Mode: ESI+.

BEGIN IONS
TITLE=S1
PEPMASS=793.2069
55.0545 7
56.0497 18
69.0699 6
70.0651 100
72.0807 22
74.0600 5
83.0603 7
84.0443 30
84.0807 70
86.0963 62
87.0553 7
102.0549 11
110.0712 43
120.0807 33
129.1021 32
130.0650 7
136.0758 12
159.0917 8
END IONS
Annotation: By mass alone: 159.0917 C10H11N2+, 136.0758 C8H10NO+, 130.0650 C9H8N+, 129.1021 C6H13N2O+, 120.0807 C8H10N+, 102.0549 C4H8NO2+, 87.0553 C3H7N2O+, 86.0963 C5H12N+, 84.0807 C5H10N+, 84.0443 C4H6NO+, 83.0603 C4H7N2+, 74.0600 C3H8NO+, 72.0807 C4H10N+, 70.0651 C4H8N+, 69.0699 C5H9+, 56.0497 C3H6N+, 55.0545 C4H7+. No formula scored well. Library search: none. Observed at 4.9 min.

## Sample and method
Source: Mus musculus
Mass spectrometer: Q Exactive
Preparation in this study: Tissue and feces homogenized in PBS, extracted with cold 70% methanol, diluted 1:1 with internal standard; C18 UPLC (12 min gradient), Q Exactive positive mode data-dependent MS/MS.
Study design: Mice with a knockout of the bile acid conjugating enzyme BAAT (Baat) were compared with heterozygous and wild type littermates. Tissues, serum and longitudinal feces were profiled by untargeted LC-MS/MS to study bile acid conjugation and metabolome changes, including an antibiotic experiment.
Genotype: Baat knockout
Material: liver
Extract: 70% methanol
Dataset: BAAT knockout mouse metabolome
